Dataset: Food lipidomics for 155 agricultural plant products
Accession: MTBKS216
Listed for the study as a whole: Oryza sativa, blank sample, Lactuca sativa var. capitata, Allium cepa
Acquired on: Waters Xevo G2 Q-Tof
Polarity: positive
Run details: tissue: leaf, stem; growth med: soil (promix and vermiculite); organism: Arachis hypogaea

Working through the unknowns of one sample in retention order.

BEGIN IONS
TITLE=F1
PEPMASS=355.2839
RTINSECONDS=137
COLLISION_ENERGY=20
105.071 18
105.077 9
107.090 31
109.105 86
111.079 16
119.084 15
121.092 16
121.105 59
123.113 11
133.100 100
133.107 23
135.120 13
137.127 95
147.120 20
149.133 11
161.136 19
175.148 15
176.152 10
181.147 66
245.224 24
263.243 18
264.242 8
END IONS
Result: Likely formula C21H38O4 ([M+H]+, ion C21H39O4+). Some main peaks are unassigned, so the spectrum may be mixed.

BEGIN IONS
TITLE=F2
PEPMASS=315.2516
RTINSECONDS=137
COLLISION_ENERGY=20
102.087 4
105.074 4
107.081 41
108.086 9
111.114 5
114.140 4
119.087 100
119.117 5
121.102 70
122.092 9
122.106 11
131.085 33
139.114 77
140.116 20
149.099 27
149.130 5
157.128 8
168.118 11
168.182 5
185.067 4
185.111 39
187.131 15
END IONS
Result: Likely formula C18H34O4 ([M+H]+, ion C18H35O4+). Some main peaks are unassigned, so the spectrum may be mixed.

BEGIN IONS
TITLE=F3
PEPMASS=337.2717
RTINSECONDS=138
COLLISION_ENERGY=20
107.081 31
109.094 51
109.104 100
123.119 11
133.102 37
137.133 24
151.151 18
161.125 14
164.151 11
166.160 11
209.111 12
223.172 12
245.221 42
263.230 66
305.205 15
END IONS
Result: Ion formula probably C21H37O3+. Some main peaks are unassigned, so the spectrum may be mixed.

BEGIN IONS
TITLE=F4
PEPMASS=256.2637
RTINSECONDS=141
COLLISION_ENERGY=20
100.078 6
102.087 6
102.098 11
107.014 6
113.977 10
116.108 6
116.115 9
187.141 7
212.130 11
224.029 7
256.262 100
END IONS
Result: Ion formula probably C16H34NO+. A better scan would help confirm this.

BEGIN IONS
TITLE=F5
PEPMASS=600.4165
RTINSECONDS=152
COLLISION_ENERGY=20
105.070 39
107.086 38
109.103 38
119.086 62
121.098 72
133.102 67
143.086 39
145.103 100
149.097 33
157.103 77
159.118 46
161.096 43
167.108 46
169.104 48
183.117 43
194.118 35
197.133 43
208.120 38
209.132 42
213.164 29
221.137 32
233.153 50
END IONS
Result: Fragments with one fitting formula: 109.103 C8H13+, 107.086 C8H11+, 105.070 C8H9+.

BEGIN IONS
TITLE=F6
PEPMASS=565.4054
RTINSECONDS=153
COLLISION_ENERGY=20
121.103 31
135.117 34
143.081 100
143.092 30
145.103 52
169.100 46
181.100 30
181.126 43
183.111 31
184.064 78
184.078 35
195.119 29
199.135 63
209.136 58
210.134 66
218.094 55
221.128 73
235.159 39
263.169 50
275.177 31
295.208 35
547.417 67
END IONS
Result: Ion formula probably C40H53O2+. This ion alone may not settle the call. Some main peaks are unassigned, so the spectrum may be mixed.

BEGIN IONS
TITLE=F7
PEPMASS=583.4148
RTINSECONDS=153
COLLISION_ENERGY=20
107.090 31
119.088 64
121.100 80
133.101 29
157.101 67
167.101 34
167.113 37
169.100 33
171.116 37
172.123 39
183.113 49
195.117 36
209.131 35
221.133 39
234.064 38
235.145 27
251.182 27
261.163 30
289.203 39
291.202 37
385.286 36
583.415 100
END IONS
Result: Ion formula probably C40H55O3+. Class: Prenol lipids.
Peak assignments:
  133.101 = C10H13+
  157.101 = C12H13+
  169.100 = C13H13+
  171.116 = C13H15+
  195.117 = C15H15+
  209.131 = C16H17+
  221.133 = C17H17+
  251.182 = C19H23+
  261.163 = C20H21+
  385.286 = C29H37+
  583.415 = C40H55O3+ (precursor)
Structure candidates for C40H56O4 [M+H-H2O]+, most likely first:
  violaxanthin, CC(C=CC=C(C)C=CC12OC1(C)CC(O)CC2(C)C)=CC=CC=C(C)C=CC=C(C)C=CC12OC1(C)CC(O)CC2(C)C: 0.14
  9'-cis-neoxanthin, CC(C=C=C1C(C)(C)CC(O)CC1(C)O)=CC=CC(C)=CC=CC=C(C)C=CC=C(C)C=CC12OC1(C)CC(O)CC2(C)C: 0.07
  other: 0.79

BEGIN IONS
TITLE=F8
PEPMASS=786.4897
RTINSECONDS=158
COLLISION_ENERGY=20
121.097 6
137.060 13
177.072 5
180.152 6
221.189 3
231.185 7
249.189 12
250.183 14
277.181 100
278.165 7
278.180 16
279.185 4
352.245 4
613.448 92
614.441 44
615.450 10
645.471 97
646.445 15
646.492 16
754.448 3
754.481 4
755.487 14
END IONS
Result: Ion formula probably C41H73NO11P+.
Peak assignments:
  137.060 = C8H9O2+
  177.072 = C14H9+
  277.181 = C17H25O3+
Structure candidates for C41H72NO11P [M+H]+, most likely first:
  CCCCCC=CCC=CCCCCCCCC(=O)OC(COC(=O)CC=CCC1C(O)CC(O)C1C=CC(O)CCCCC)COP(=O)(O)OCCN: 0.06
  CCCCCCC=CCCCCCCCC(=O)OCC(COP(=O)(O)OCCN)OC(=O)CCCC=CCC1C(O)CC(=O)C1C=CC(O)CCCCC: 0.04
  CCCCCC=CCC=CCCCCCCCC(=O)OCC(COP(=O)(O)OCCN)OC(=O)CC=CCC1C(O)CC(O)C1C=CC(O)CCCCC: 0.04
  CCC=CCC(O)C=CC1C2CC(OO2)C1CC=CCCCC(=O)OC(COC(=O)CCCCCCCCCCCCCCC)COP(=O)(O)OCCN: 0.04
  other: 0.82

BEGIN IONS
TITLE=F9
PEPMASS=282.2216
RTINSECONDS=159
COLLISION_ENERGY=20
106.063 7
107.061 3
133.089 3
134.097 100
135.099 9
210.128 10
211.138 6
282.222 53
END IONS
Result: [M+H]+ of C20H27N; best candidate, uncertain: N-phenyl-4-(2,4,4-trimethylpentan-2-yl)aniline, CC(C)(C)CC(C)(C)c1ccc(Nc2ccccc2)cc1. Class: Benzene and substituted derivatives.
Peak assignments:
  134.097 = C9H12N+
  210.128 = C15H16N+ (loss of C5H12)
  282.222 = C20H28N+ (precursor)
Structure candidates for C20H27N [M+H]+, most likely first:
  N-phenyl-4-(2,4,4-trimethylpentan-2-yl)aniline, CC(C)(C)CC(C)(C)c1ccc(Nc2ccccc2)cc1: 0.57
  DBDPA, CC(C)(C)c1ccc(Nc2ccc(C(C)(C)C)cc2)cc1: 0.10
  4-(2-methylheptan-2-yl)-N-phenylaniline, CCCCCC(C)(C)c1ccc(Nc2ccccc2)cc1: 0.06
  other: 0.27

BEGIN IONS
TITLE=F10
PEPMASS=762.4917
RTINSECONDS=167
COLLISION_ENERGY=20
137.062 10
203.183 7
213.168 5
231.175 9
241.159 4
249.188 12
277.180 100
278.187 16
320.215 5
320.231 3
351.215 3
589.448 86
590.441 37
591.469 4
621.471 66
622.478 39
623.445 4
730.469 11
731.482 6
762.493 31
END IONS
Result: Precursor loses CH4O to 730.469, C2H8NO4P to 621.471.

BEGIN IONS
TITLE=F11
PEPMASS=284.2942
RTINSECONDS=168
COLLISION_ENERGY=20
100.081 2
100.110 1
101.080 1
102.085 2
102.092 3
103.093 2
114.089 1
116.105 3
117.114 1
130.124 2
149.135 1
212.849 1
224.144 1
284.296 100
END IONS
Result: Ion formula probably C18H38NO+.

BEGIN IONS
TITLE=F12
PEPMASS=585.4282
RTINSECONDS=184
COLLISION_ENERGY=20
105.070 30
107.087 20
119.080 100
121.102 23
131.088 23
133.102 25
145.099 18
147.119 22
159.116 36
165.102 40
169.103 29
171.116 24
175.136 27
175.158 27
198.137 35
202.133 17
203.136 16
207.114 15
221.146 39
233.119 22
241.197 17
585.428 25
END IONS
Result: Composition C40H57O3+; not identified further. A better scan would help confirm this. Some main peaks are unassigned, so the spectrum may be mixed.

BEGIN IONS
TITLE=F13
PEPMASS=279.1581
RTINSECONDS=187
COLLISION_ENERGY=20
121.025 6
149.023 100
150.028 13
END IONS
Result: Likely formula C16H22O4 ([M+H]+, ion C16H23O4+). Class: Benzene and substituted derivatives. A better scan would help confirm this.
Peak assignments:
  149.023 = C8H5O3+
Structure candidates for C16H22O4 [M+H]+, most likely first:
  Dibutyl phthalate, CCCCOC(=O)c1ccccc1C(=O)OCCCC: 0.30
  Diisobutyl phthalate, CC(C)COC(=O)c1ccccc1C(=O)OCC(C)C: 0.04
  Octyl hydrogen phthalate, CCCCCCCCOC(=O)c1ccccc1C(=O)O: 0.03
  other: 0.63

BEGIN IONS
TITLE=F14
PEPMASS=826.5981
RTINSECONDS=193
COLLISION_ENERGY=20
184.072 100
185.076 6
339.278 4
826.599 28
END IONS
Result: Ion formula probably C46H85NO9P+.
Peak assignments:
  184.072 = C5H15NO4P+
  826.599 = C46H85NO9P+ (precursor)

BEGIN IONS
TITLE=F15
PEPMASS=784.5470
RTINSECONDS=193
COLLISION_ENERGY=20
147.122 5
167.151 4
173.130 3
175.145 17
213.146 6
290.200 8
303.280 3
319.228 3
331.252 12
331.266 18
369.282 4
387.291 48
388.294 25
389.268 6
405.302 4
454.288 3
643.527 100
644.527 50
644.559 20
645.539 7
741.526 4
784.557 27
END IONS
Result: Likely formula C43H78NO9P ([M+H]+, ion C43H79NO9P+).
Peak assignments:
  213.146 = C12H21O3+
  331.266 = C22H35O2+
  387.291 = C25H39O3+
  388.294 = C21H43NO3P+
  389.268 = C24H37O4+
  643.527 = C41H71O5+
  644.527 = C40H70NO5+
  784.557 = C43H79NO9P+ (precursor)

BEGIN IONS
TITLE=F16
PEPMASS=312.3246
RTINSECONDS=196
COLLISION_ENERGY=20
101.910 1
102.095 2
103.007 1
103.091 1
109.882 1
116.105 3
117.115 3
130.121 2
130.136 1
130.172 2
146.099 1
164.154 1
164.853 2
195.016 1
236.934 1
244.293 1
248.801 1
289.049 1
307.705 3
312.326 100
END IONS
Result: Ion formula probably C20H42NO+. A better scan would help confirm this.

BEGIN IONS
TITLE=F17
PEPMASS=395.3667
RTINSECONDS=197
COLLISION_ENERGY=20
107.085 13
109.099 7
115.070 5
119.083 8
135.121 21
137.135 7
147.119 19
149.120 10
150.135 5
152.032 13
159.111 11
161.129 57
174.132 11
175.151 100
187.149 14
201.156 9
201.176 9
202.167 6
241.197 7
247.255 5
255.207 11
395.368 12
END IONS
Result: Ion formula probably C29H47+. Possibly formed in the source. Some main peaks are unassigned, so the spectrum may be mixed.

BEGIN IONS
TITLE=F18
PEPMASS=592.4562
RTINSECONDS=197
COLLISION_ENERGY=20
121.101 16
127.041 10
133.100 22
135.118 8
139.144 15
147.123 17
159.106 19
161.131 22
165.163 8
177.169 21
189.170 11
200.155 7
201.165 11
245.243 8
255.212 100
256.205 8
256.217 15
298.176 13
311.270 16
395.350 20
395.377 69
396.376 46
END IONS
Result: Ion formula probably C35H62NO6+.
Peak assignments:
  133.100 = C10H13+
  135.118 = C10H15+
  165.163 = C12H21+
  201.165 = C15H21+
  255.212 = C19H27+
  256.205 = C18H26N+
  395.350 = C25H47O3+

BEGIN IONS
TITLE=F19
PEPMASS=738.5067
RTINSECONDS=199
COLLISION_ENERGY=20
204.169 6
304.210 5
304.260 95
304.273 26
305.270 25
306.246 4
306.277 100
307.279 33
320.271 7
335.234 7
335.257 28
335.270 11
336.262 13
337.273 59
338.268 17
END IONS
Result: Tentatively LNAPE 36:5|LNAPE 18:2/N-18:3, CCC=CCC=CCC=CCCCCCCCC(=O)NCCOP(=O)(O)OCC(O)COC(=O)CCCCCCCC=CCC=CCCCCC or a related isomer (C41H72NO8P, [M+H]+).
Peak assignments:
  304.210 = C15H30NO5+
  305.270 = C17H37O4+
  306.277 = C20H36NO+
  335.257 = C21H35O3+
  337.273 = C21H37O3+
  338.268 = C20H36NO3+
Structure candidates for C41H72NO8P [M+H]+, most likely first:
  LNAPE 36:5|LNAPE 18:2/N-18:3, CCC=CCC=CCC=CCCCCCCCC(=O)NCCOP(=O)(O)OCC(O)COC(=O)CCCCCCCC=CCC=CCCCCC: 0.51
  other: 0.49

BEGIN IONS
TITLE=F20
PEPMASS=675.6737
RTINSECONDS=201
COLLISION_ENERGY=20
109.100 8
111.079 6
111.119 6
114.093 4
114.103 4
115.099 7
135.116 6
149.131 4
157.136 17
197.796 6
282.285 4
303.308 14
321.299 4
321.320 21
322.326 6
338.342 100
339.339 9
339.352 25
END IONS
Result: Composition C44H87N2O2+; not identified further. A better scan would help confirm this.
Peak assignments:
  109.100 = C8H13+
  111.079 = C7H11O+
  114.093 = C6H12NO+
  135.116 = C10H15+
  338.342 = C22H44NO+
  339.339 = C21H43N2O+

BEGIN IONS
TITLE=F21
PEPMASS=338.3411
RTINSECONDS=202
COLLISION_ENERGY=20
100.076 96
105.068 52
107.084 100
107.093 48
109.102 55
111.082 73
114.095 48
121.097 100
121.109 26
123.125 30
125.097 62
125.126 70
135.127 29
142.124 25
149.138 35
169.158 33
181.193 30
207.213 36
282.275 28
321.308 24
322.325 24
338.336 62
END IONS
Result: Fragments with one fitting formula: 142.124 C8H16NO+, 111.082 C7H11O+, 109.102 C8H13+.

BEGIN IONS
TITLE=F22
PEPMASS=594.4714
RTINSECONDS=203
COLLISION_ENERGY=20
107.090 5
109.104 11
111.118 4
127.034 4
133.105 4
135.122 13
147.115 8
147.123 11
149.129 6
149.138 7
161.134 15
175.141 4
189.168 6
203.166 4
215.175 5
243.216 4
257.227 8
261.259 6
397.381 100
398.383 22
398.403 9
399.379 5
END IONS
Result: Likely formula C35H60O6 ([M+NH4]+, ion C35H64NO6+). A better scan would help confirm this.
Peak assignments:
  111.118 = C8H15+
  147.115 = C11H15+
  203.166 = C11H23O3+
  257.227 = C19H29+
  261.259 = C19H33+
  397.381 = C29H49+
  398.403 = C25H52NO2+
  399.379 = C25H51O3+
Structure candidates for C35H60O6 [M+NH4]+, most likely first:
  Daucosterol, CCC(CCC(C)C1CCC2C3CC=C4CC(OC5OC(CO)C(O)C(O)C5O)CCC4(C)C3CCC12C)C(C)C: 0.32
  CCC(CCC(C)C1CCC2C3CC=C4CC(OC5OC(O)C(O)C(O)C5CO)CCC4(C)C3CCC12C)C(C)C: 0.05
  CCC(CCC(C)C1CCC2C3CC=C4CC(OC5C(O)C(O)OC(CO)C5O)CCC4(C)C3CCC12C)C(C)C: 0.03
  other: 0.60
